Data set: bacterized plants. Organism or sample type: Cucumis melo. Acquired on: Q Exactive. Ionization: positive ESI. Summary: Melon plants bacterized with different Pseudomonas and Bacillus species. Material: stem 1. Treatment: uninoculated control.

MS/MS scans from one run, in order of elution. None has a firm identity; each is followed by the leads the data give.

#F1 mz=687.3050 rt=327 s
- ++++ (above 70% of base peak): 575.503, 687.304 [C37H43N4O9+ (precursor)]
- ++ (10-30%): 81.070 [C6H9+], 83.086 [C6H11+], 95.085 [C7H11+], 109.101 [C8H13+], 229.144 [C12H21O4+], 230.147, 335.258 [C21H35O3+], 336.263, 490.361, 627.280 [C35H39N4O7+ (loss of C2H4O2)], 655.275 [C36H39N4O8+ (loss of CH4O)]
- + (below 10%): 79.054 [C6H7+], 93.070 [C7H9+], 119.086 [C9H11+], 121.101 [C9H13+], 123.117 [C9H15+], 125.021, 169.026, 175.148 [C13H19+], 262.226, 427.746, 497.253 [C29H37O7+ (loss of C8H6N4O2)], 498.259 [C27H36N3O6+ (loss of C10H7NO3)], 594.249 [C36H36NO7+ (loss of CH7N3O2)], 612.255, 652.538
-> Ion C37H43N4O9+, likely [M+H]+ of C37H42N4O9; structure open. A better scan would help confirm this.

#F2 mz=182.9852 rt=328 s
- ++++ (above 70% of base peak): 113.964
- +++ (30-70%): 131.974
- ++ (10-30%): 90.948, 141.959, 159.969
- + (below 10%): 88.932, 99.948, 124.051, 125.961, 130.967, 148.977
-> Likely inorganic or metal-containing ion.

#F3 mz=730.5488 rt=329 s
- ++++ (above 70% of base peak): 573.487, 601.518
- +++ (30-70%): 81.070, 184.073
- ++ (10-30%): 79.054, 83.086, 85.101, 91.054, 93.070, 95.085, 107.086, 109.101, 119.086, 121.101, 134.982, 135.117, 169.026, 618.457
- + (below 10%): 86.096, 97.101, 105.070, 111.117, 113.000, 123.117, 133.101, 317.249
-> Small ions: 135.117 C10H15+, 123.117 C9H15+, 121.101 C9H13+, 119.086 C9H11+, 109.101 C8H13+, 107.086 C8H11+, 95.085 C7H11+, 93.070 C7H9+, 91.054 C7H7+, 86.096 C5H12N+, 85.101 C6H13+, 83.086 C6H11+, 81.070 C6H9+, 79.054 C6H7+.

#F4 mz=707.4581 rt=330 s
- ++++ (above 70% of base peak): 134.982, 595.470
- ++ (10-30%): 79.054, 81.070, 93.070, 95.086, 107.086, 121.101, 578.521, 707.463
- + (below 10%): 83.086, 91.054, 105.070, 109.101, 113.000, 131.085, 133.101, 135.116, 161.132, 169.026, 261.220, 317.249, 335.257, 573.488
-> Small ions: 135.116 C10H15+, 133.101 C10H13+, 131.085 C10H11+, 121.101 C9H13+, 109.101 C8H13+, 107.086 C8H11+, 95.086 C7H11+, 93.070 C7H9+, 91.054 C7H7+, 83.086 C6H11+, 81.070 C6H9+, 79.054 C6H7+.

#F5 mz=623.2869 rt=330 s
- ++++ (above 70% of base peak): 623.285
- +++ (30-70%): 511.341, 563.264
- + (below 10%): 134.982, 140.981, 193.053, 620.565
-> Ion formula probably C36H39N4O6+.

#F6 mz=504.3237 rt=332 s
- ++++ (above 70% of base peak): 375.172 [C21H28O4P+ (loss of C8H19N)]
- +++ (30-70%): 319.109 [C17H20O4P+ (loss of C12H27N)], 431.234 [C25H36O4P+ (loss of C4H11N)]
- ++ (10-30%): 263.047 [C13H12O4P+], 487.297 [C29H44O4P+ (loss of NH3)]
-> Tentatively CC(C)(C)c1cc2c(c(C(C)(C)C)c1)OP(=O)(O)Oc1c(cc(C(C)(C)C)cc1C(C)(C)C)C2 (C29H43O4P, [M+NH4]+).
Ranked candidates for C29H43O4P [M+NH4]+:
  CC(C)(C)c1cc2c(c(C(C)(C)C)c1)OP(=O)(O)Oc1c(cc(C(C)(C)C)cc1C(C)(C)C)C2: 63%
  none of these: 37%

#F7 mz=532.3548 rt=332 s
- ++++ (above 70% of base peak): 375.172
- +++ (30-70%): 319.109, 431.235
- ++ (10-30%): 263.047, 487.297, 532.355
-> Mass differences fit C2H7N to 487.297. Formula candidates: C31H51NO4P+ (score 0.29, explains 100%).

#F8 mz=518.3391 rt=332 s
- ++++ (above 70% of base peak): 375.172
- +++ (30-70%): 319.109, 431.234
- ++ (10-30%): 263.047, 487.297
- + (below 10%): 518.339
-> Mass differences fit CH5N to 487.297. Formula candidates: C30H49NO4P+ (score 0.25, explains 100%).

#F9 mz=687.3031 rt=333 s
- ++++ (above 70% of base peak): 480.215, 575.503, 594.246, 655.274 [C36H39N4O8+ (loss of CH4O)]
- +++ (30-70%): 448.189, 508.209 [C27H30N3O7+ (loss of C10H13NO2)], 609.272 [C35H37N4O6+ (loss of C2H6O3)], 612.260 [C36H38NO8+ (loss of CH5N3O)], 637.265 [C36H37N4O7+ (loss of CH6O2)], 687.304 [C37H43N4O9+ (precursor)]
- ++ (10-30%): 81.070 [C6H9+], 95.085 [C7H11+], 468.251
- + (below 10%): 93.070 [C7H9+], 109.101 [C8H13+], 130.028, 137.132 [C10H17+], 169.026, 420.196, 475.213, 477.191, 496.250 [C32H34NO4+ (loss of C5H9N3O5)], 534.228 [C34H32NO5+ (loss of C3H11N3O4)], 554.810, 563.224, 566.253, 567.262 [C33H35N4O5+ (loss of C4H8O4)], 613.265
-> Ion formula probably C37H43N4O9+. This ion alone may not settle the call.

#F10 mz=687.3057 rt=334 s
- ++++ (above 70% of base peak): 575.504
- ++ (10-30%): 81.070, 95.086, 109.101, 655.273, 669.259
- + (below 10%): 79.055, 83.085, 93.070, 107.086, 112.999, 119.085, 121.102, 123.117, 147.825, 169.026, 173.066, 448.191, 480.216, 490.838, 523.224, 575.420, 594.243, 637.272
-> Small ions: 123.117 C9H15+, 109.101 C8H13+, 95.086 C7H11+, 81.070 C6H9+, 79.055 C6H7+.

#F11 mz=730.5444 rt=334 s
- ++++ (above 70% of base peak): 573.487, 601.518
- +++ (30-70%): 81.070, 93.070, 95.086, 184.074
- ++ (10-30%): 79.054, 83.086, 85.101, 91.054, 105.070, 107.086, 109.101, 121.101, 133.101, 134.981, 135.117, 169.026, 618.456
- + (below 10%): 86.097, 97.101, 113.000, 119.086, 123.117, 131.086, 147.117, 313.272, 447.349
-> Small ions: 135.117 C10H15+, 133.101 C10H13+, 131.086 C10H11+, 123.117 C9H15+, 121.101 C9H13+, 119.086 C9H11+, 109.101 C8H13+, 107.086 C8H11+, 105.070 C8H9+, 97.101 C7H13+, 95.086 C7H11+, 93.070 C7H9+, 91.054 C7H7+, 85.101 C6H13+, 83.086 C6H11+, 81.070 C6H9+, 79.054 C6H7+.

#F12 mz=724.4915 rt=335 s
- ++++ (above 70% of base peak): 595.472
- +++ (30-70%): 93.070 [C7H9+]
- ++ (10-30%): 79.054 [C6H7+], 81.070 [C6H9+], 91.054 [C7H7+], 95.086 [C7H11+], 107.086 [C8H11+], 109.101 [C8H13+], 121.101 [C9H13+], 135.117 [C10H15+]
- + (below 10%): 83.086, 105.070 [C8H9+], 113.000 [CH6O4P+], 117.070 [C9H9+], 119.086 [C9H11+], 131.086 [C10H11+], 133.101 [C10H13+], 145.101 [C11H13+], 147.117 [C11H15+], 149.133 [C11H17+], 159.117 [C12H15+], 161.132 [C12H17+], 169.026 [C4H10O5P+], 173.133, 261.221 [C18H29O+], 317.248 [C21H33O2+], 335.259 [C21H35O3+]
-> Ion formula probably C40H71NO8P+.

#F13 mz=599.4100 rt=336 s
- ++++ (above 70% of base peak): 221.154 [C14H21O2+]
- +++ (30-70%): 165.091 [C10H13O2+]
- ++ (10-30%): 93.070 [C7H9+], 95.086 [C7H11+], 97.065 [C6H9O+], 105.070 [C8H9+], 107.085 [C8H11+], 113.096 [C7H13O+], 119.086 [C9H11+], 121.101 [C9H13+], 123.080 [C8H11O+], 133.101 [C10H13+], 137.096 [C9H13O+], 139.112 [C9H15O+], 145.101 [C11H13+], 147.080 [C10H11O+], 151.075 [C9H11O2+], 157.101 [C12H13+], 159.117 [C12H15+], 169.101 [C13H13+], 171.117 [C13H15+], 181.122 [C11H17O2+], 203.143 [C14H19O+], 223.148 [C17H19+], 247.169 [C16H23O2+], 299.200 [C20H27O2+], 599.410 [C40H55O4+ (precursor)]
- + (below 10%): 209.133 [C16H17+]
-> Ion formula probably C40H55O4+.

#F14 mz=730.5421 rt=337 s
- ++++ (above 70% of base peak): 573.488 [C37H65O4+ (loss of C3H12NO4P)], 601.518 [C39H69O4+ (loss of CH8NO4P)]
- +++ (30-70%): 81.070 [C6H9+], 95.086 [C7H11+]
- ++ (10-30%): 79.054 [C6H7+], 83.086 [C6H11+], 85.101 [C6H13+], 93.070 [C7H9+], 107.086 [C8H11+], 109.101 [C8H13+], 121.101 [C9H13+], 123.117 [C9H15+], 134.982, 135.117 [C10H15+], 169.026 [C4H10O5P+], 184.074 [C5H15NO4P+], 618.459
- + (below 10%): 91.054, 97.101 [C7H13+], 105.070 [C8H9+], 113.000, 119.086 [C9H11+], 131.086 [C10H11+], 133.102 [C10H13+], 137.132, 147.117, 261.220 [C18H29O+], 317.249
-> Ion formula probably C40H77NO8P+.

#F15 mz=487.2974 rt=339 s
- ++++ (above 70% of base peak): 375.172 [C21H28O4P+ (loss of C8H16)]
- +++ (30-70%): 263.047 [C13H12O4P+], 319.109 [C17H20O4P+ (loss of C12H24)]
- ++ (10-30%): 431.234 [C25H36O4P+ (loss of C4H8)]
-> Tentatively CC(C)(C)c1cc2c(c(C(C)(C)C)c1)OP(=O)(O)Oc1c(cc(C(C)(C)C)cc1C(C)(C)C)C2 (C29H43O4P, [M+H]+). Class: Organic phosphoric acids and derivatives.
Ranked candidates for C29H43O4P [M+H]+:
  CC(C)(C)c1cc2c(c(C(C)(C)C)c1)OP(=O)(O)Oc1c(cc(C(C)(C)C)cc1C(C)(C)C)C2: 54%
  CC(C)(C)c1ccc2c(C(C)(C)C)c1Cc1c(C(C)(C)C)ccc(c1C(C)(C)C)OP(=O)(O)O2: 4%
  COP1(=O)Oc2c(cc(C(C)(C)C)cc2C(C)(C)C)-c2cc(C(C)(C)C)cc(C(C)(C)C)c2O1: 4%
  CC(C)(C)c1cc2c(c(C(C)(C)C)c1)Cc1c(cc(C(C)(C)C)cc1C(C)(C)C)OP(=O)(O)O2: 4%
  none of these: 34%

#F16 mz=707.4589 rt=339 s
- ++++ (above 70% of base peak): 134.982 [CH5NaO4P+], 595.470
- +++ (30-70%): 707.463 [C38H69NaO8P+ (precursor)]
- ++ (10-30%): 81.070 [C6H9+], 93.070 [C7H9+], 95.086 [C7H11+], 573.488 [C37H65O4+ (loss of CH4NaO4P)], 578.519
- + (below 10%): 79.055 [C6H7+], 83.086 [C6H11+], 91.054 [C7H7+], 107.086 [C8H11+], 109.101 [C8H13+], 121.101 [C9H13+]
-> Ion C38H69NaO8P+, likely [M+Na]+ of C38H69O8P; structure open. Class: Glycerophospholipids.
Ranked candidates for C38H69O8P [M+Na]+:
  CCC=CCC=CCC=CCCCCCCCC(=O)OC(COC(=O)CCCCCCCCCCCCCCC)COP(=O)(O)OC: 30%
  CCC=CCC=CCC=CCCCCCCCC(=O)OCC(COP(=O)(O)OC)OC(=O)CCCCCCCCCCCCCCC (in silico): 4%
  CCCCC=CCC=CCCCCCCCC(=O)OC(COC(=O)CCCCCCCC=CCCCCCCC)COP(=O)(O)OC: 3%
  none of these: 63%

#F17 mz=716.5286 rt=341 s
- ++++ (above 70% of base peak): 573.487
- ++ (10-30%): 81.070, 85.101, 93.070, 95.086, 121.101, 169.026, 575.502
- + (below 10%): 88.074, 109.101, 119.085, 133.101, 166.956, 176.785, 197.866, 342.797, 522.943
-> Small ions: 121.101 C9H13+, 119.085 C9H11+, 109.101 C8H13+, 95.086 C7H11+, 93.070 C7H9+, 85.101 C6H13+, 81.070 C6H9+. Formula candidates: C37H75NNaO10+ (score 0.46, explains 79%).

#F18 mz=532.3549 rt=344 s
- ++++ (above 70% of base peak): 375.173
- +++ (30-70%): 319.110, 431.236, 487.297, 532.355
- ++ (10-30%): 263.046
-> Mass differences fit C2H7N to 487.297. Formula candidates: C31H51NO4P+ (score 0.28, explains 90%).

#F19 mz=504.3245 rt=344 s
- ++++ (above 70% of base peak): 375.172 [C21H28O4P+ (loss of C8H19N)]
- +++ (30-70%): 319.109 [C17H20O4P+ (loss of C12H27N)], 431.235 [C25H36O4P+ (loss of C4H11N)], 487.298 [C29H44O4P+ (loss of NH3)]
- ++ (10-30%): 263.046 [C13H12O4P+]
-> Tentatively CC(C)(C)c1cc2c(c(C(C)(C)C)c1)OP(=O)(O)Oc1c(cc(C(C)(C)C)cc1C(C)(C)C)C2 (C29H43O4P, [M+NH4]+).
Ranked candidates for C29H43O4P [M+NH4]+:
  CC(C)(C)c1cc2c(c(C(C)(C)C)c1)OP(=O)(O)Oc1c(cc(C(C)(C)C)cc1C(C)(C)C)C2: 63%
  none of these: 37%
